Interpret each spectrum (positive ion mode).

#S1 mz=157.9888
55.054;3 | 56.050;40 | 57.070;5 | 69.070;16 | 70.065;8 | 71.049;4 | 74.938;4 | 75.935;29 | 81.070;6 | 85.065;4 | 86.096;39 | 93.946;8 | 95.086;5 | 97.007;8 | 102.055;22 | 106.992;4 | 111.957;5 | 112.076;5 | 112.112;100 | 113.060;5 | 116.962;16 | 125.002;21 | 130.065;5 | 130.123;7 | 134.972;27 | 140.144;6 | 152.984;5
Formula: undetermined. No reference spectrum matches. tR 5.6 min.

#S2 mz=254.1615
70.065;7 C4H8N+ | 87.107;5 | 99.012;5 | 125.071;16 C6H9N2O+ | 167.118;16 C9H15N2O+ | 194.129;15 C10H16N3O+ | 195.113;100 C10H15N2O2+ | 237.133;6 | 254.161;99 C11H20N5O2+ precursor
Tentatively Verpacamide A, NC(N)=NCCCC1NC(=O)C2CCCN2C1=O or a related isomer (C11H19N5O2, [M+H]+). Class: Carboxylic acids and derivatives. tR 5.6 min.
Chance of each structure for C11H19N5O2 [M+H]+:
  Verpacamide A, NC(N)=NCCCC1NC(=O)C2CCCN2C1=O 60%
  none of these 40%

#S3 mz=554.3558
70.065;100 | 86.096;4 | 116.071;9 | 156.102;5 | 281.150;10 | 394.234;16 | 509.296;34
Fragments with one fitting formula: 116.071 C5H10NO2+, 70.065 C4H8N+. Commonly read as 70.065 (proline immonium), though other structures fit. Formula: undetermined. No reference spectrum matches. tR 5.6 min.

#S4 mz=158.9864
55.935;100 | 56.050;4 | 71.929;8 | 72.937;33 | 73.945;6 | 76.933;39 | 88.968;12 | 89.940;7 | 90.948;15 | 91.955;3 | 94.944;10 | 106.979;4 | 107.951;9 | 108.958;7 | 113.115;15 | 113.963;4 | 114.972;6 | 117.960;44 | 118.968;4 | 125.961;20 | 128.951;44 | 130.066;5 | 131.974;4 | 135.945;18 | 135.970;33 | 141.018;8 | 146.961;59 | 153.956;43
Likely inorganic or metal-containing ion. tR 5.7 min.

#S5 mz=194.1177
58.065;25 C3H8N+ | 91.058;9 | 104.071;12 C4H10NO2+ | 107.049;21 C7H7O+ | 120.081;48 C8H10N+ | 135.044;88 C8H7O2+ | 148.076;10 C9H10NO+ | 170.973;7 | 176.182;5 | 194.118;100 C11H16NO2+ precursor
[M]+ of C11H16NO2; best candidate, uncertain: (4-carboxyphenyl)methyl-trimethylazanium, C[N+](C)(C)Cc1ccc(C(=O)O)cc1. tR 5.7 min.
Chance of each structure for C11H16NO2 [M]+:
  (4-carboxyphenyl)methyl-trimethylazanium, C[N+](C)(C)Cc1ccc(C(=O)O)cc1 53%
  (3-carboxyphenyl)methyl-trimethylazanium, C[N+](C)(C)Cc1cccc(C(=O)O)c1 6%
  none of these 41%

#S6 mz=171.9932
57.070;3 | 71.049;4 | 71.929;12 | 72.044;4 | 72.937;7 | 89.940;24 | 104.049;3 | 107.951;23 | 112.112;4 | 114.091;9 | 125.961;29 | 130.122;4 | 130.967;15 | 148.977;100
Likely inorganic or metal-containing ion. tR 5.7 min.

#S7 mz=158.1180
56.050;49 C3H6N+ | 57.070;6 C4H9+ | 67.054;4 | 69.070;22 C5H9+ | 70.065;10 C4H8N+ | 71.049;5 C4H7O+ | 74.024;5 C2H4NO2+ | 74.938;4 | 75.935;25 | 78.997;3 | 81.070;5 C6H9+ | 83.086;3 | 85.065;5 C5H9O+ | 86.096;45 C5H12N+ | 93.946;7 | 95.085;4 C7H11+ | 97.008;11 | 102.055;24 C4H8NO2+ | 112.112;100 C7H14N+ | 113.059;3 | 116.962;14 | 125.003;13 | 130.065;3 | 130.123;6 C7H16NO+ | 134.972;19 | 140.144;5 | 152.984;4 | 158.117;16 C8H16NO2+ precursor
Likely formula C8H15NO2 ([M+H]+, ion C8H16NO2+). Class: Carboxylic acids and derivatives. tR 5.7 min.

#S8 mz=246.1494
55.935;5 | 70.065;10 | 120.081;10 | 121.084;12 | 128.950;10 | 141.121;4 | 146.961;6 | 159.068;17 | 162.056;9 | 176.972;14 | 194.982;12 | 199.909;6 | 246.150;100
Composition C15H20NO2+; not identified further. A better scan would help confirm this. tR 5.7 min.

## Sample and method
Source: Pseudomonas aeruginosa
Mass spectrometer: Q Exactive
Extract: methanol
Medium: Lysogeny Broth (LB)
Material: culture
Health: cystic fibrosis clinical isolate
Strain: isolate VVP10
Project: P aeruginosa specialized metabolome
